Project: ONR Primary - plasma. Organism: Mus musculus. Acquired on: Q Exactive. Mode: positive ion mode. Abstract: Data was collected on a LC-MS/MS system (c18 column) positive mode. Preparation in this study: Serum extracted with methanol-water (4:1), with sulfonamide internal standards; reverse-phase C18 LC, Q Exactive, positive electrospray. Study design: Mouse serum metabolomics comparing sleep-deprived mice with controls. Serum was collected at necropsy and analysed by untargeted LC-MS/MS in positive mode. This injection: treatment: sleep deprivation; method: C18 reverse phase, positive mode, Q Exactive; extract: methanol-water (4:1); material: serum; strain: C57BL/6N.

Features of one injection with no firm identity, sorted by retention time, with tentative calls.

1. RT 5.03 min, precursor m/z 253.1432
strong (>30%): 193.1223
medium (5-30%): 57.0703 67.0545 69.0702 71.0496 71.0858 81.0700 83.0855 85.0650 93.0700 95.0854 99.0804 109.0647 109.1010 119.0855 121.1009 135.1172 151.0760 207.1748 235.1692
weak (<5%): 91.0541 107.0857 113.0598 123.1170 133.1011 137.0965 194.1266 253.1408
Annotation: C14H21O4+; most likely C14H20O4 as [M+H]+. No structure assigned.
Annotated peaks: 253.1408: precursor; 193.1223: C12H17O2+; 151.0760: C9H11O2+; 137.0965: C9H13O+; 135.1172: C10H15+; 133.1011: C10H13+; 121.1009: C9H13+; 119.0855: C9H11+; 113.0598: C6H9O2+; 109.1010: C8H13+; 109.0647: C7H9O+; 107.0857: C8H11+; 99.0804: C6H11O+; 95.0854: C7H11+; 93.0700: C7H9+; 85.0650: C5H9O+; 83.0855: C6H11+; 81.0700: C6H9+; 71.0858: C5H11+; 71.0496: C4H7O+; 69.0702: C5H9+; 67.0545: C5H7+; 57.0703: C4H9+

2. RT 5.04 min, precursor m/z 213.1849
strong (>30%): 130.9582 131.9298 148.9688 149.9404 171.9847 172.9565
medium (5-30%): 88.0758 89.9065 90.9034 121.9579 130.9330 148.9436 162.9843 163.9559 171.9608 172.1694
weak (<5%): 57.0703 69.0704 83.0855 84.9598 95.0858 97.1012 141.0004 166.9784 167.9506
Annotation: Tentative composition C13H25O2+. Some main peaks are unassigned, so the spectrum may be mixed.

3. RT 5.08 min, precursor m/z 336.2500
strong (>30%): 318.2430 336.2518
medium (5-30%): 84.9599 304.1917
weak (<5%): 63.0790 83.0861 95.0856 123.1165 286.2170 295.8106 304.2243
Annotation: Tentative composition C18H35NNaO3+. A better scan would help confirm this.

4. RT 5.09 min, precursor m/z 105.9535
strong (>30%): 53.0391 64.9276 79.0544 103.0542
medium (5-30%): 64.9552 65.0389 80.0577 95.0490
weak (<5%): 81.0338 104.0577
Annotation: Reads as inorganic or metal-containing ion. A better scan would help confirm this.

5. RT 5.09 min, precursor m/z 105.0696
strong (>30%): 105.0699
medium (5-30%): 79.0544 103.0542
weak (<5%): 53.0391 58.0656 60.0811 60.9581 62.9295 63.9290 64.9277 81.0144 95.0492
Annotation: Composition C8H9+; not identified further. A better scan would help confirm this.

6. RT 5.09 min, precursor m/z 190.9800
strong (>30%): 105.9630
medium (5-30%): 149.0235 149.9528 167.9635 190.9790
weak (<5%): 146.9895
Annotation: Reads as inorganic or metal-containing ion.

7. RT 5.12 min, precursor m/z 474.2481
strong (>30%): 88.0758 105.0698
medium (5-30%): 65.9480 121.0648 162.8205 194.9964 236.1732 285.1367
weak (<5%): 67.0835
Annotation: Small ions: 121.0648 C8H9O+, 105.0698 C8H9+, 88.0758 C4H10NO+.

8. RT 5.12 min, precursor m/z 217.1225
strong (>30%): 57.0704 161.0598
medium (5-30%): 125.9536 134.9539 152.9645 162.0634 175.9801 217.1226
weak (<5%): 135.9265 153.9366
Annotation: Tentative composition C14H17O2+.
Annotated peaks: 217.1226: precursor; 161.0598: C10H9O2+; 57.0704: C4H9+

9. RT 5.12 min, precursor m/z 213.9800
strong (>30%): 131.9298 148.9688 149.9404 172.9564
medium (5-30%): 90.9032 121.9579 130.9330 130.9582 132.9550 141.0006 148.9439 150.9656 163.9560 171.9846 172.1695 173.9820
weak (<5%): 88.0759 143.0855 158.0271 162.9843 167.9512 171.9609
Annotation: Reads as inorganic or metal-containing ion.

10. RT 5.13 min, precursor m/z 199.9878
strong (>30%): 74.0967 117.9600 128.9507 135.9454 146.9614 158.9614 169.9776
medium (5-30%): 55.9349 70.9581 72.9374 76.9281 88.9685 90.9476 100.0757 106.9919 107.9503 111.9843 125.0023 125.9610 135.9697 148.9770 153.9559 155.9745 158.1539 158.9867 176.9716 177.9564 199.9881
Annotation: Reads as inorganic or metal-containing ion.

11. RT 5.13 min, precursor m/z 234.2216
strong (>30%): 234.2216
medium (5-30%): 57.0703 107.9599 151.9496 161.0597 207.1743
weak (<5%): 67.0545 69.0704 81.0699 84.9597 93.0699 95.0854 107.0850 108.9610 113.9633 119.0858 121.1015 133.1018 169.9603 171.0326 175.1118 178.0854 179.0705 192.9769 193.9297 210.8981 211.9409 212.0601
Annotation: Composition C16H28N+; not identified further. Another ion of the same compound would help confirm this.

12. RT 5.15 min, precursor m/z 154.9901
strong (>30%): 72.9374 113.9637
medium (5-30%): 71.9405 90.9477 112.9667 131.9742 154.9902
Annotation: Reads as inorganic or metal-containing ion.

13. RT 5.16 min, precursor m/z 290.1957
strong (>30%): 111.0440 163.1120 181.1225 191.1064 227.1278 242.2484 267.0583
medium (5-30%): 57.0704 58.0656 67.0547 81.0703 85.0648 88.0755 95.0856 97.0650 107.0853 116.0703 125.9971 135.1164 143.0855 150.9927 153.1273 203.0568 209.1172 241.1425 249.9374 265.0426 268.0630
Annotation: C14H28NO5+; most likely C14H24O5 as [M+NH4]+. No structure assigned.
Annotated peaks: 241.1425: C13H21O4+; 227.1278: C12H19O4+; 209.1172: C12H17O3+; 191.1064: C12H15O2+; 181.1225: C11H17O2+; 163.1120: C11H15O+; 153.1273: C10H17O+; 143.0855: C11H11+; 135.1164: C10H15+; 111.0440: C6H7O2+; 107.0853: C8H11+; 97.0650: C6H9O+; 95.0856: C7H11+; 85.0648: C5H9O+; 81.0703: C6H9+; 67.0547: C5H7+; 57.0704: C4H9+
Chance of each structure for C14H24O5 [M+NH4]+: dimethyl 4-oxododecanedioate, COC(=O)CCCCCCCC(=O)CCC(=O)OC: 0.16; not listed: 0.84

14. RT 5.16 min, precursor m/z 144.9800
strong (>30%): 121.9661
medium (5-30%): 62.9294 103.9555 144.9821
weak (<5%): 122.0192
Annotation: Reads as inorganic or metal-containing ion. A better scan would help confirm this.

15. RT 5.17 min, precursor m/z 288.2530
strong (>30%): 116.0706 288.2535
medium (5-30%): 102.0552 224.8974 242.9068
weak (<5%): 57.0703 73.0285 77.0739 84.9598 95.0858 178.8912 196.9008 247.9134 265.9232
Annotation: [M+H]+ of C16H33NO3; a weak lead is 2-(dodecylamino)-3-hydroxybutanoic acid, CCCCCCCCCCCCNC(C(=O)O)C(C)O or something close to it.
Annotated peaks: 288.2535: precursor; 116.0706: C5H10NO2+; 102.0552: C4H8NO2+; 95.0858: C7H11+; 73.0285: C3H5O2+; 57.0703: C4H9+
Chance of each structure for C16H33NO3 [M+H]+: 2-(dodecylamino)-3-hydroxybutanoic acid, CCCCCCCCCCCCNC(C(=O)O)C(C)O: 0.68; 4-[dodecyl(hydroxy)amino]butanoic acid, CCCCCCCCCCCCN(O)CCCC(=O)O: 0.03; CCCCCCCCCCCCCNC(CO)C(=O)O: 0.03; not listed: 0.26

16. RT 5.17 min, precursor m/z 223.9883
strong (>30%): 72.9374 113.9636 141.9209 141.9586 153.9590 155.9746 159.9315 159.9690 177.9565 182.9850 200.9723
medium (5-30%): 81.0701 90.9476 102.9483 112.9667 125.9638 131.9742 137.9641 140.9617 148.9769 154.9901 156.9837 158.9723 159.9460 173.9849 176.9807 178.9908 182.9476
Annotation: Reads as inorganic or metal-containing ion.

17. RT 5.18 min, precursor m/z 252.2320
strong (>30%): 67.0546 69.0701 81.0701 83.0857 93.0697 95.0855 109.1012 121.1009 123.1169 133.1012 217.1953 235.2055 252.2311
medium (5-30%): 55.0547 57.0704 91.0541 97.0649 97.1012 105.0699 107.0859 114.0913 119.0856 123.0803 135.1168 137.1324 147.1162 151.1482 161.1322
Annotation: Tentatively the lipid FA 16:2 amide (C16H29NO, [M+H]+).
Annotated peaks: 252.2311: precursor; 235.2055: C16H27O+; 217.1953: C16H25+; 151.1482: C11H19+; 137.1324: C10H17+; 135.1168: C10H15+; 133.1012: C10H13+; 123.1169: C9H15+; 123.0803: C8H11O+; 121.1009: C9H13+; 119.0856: C9H11+; 114.0913: C6H12NO+; 109.1012: C8H13+; 107.0859: C8H11+; 105.0699: C8H9+; 97.1012: C7H13+; 97.0649: C6H9O+; 95.0855: C7H11+; 93.0697: C7H9+; 91.0541: C7H7+; 83.0857: C6H11+; 81.0701: C6H9+; 69.0701: C5H9+; 67.0546: C5H7+; 57.0704: C4H9+; 55.0547: C4H7+

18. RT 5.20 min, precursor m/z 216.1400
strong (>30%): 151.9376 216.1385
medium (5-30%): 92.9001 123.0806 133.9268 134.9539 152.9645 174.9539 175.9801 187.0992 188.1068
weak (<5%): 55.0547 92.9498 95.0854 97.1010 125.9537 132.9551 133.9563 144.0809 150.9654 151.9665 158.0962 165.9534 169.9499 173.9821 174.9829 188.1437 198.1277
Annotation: Small ions: 158.0962 C11H12N+, 144.0809 C10H10N+, 123.0806 C8H11O+, 97.1010 C7H13+, 95.0854 C7H11+.

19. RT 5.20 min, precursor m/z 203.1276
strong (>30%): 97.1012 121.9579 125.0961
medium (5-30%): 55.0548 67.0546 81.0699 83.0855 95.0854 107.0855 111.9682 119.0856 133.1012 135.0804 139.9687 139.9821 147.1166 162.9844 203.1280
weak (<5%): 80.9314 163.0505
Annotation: C10H19O4+; most likely C10H18O4 as [M+H]+. No structure assigned. Some main peaks are unassigned, so the spectrum may be mixed.
